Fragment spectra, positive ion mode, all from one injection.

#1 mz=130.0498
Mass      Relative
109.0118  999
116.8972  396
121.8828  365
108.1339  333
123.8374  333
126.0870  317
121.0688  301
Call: Best ion formula, uncertain: C5H8NO3+. Some main peaks are unassigned, so the spectrum may be mixed. RT = 2.0 min Collision energy 15.

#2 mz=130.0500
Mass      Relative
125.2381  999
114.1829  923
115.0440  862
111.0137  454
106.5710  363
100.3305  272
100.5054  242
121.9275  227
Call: Best ion formula, uncertain: C5H8NO3+. Some main peaks are unassigned, so the spectrum may be mixed. RT = 2.3 min Collision energy 15.

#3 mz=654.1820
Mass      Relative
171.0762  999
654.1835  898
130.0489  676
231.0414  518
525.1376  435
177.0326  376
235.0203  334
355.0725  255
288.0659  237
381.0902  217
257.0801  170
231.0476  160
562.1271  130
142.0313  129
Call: Best ion formula, uncertain: C22H36N7O12S2+. (p = 0.50). RT = 2.9 min Collision energy 15.
Peaks: 130.0489 C5H8NO3+; 142.0313 C6H8NOS+; 171.0762 C7H11N2O3+; 525.1376 C20H25N6O9S+; 654.1835 C22H36N7O12S2+ (precursor)

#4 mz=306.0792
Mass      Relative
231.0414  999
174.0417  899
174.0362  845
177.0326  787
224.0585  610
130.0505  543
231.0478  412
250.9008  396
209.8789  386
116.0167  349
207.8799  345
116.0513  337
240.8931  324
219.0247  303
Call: Neutral losses: C2H5NO2 to 231.0478. By mass alone: 130.0505 C5H8NO3+. No confident formula. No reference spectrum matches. RT = 3.0 min Collision energy 15.

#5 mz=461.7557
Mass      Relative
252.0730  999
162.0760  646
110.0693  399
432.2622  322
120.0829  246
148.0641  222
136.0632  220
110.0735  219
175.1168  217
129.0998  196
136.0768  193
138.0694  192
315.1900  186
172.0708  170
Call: By mass alone: 172.0708 C6H10N3O3+, 136.0768 C8H10NO+. Possible markers: 136.0768 (tyrosine immonium). No confident formula. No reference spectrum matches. The spectrum may be mixed. RT = 5.2 min Collision energy 15.

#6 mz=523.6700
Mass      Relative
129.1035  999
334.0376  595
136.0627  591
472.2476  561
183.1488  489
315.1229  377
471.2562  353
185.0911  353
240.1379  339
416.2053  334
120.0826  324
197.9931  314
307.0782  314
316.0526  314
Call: By mass alone: 129.1035 C6H13N2O+. No confident formula. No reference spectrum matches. The spectrum may be mixed. RT = 5.5 min Collision energy 15.

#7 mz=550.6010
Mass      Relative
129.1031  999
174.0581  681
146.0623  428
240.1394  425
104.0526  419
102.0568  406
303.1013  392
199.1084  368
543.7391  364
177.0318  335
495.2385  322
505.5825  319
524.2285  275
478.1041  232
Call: Neutral losses: CH3NO to 505.5825. By mass alone: 129.1031 C6H13N2O+. No confident formula. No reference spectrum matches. The spectrum may be mixed. RT = 5.6 min Collision energy 15.

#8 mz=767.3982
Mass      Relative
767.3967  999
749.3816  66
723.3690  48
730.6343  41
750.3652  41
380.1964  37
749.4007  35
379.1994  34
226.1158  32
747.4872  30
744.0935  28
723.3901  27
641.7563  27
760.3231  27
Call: Best ion formula, uncertain: C31H56N10NaO11+. Another ion of the same compound would help confirm this. The spectrum may be mixed. RT = 6.5 min Collision energy 15.

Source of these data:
Acquired on: Waters SYNAPT G2-S
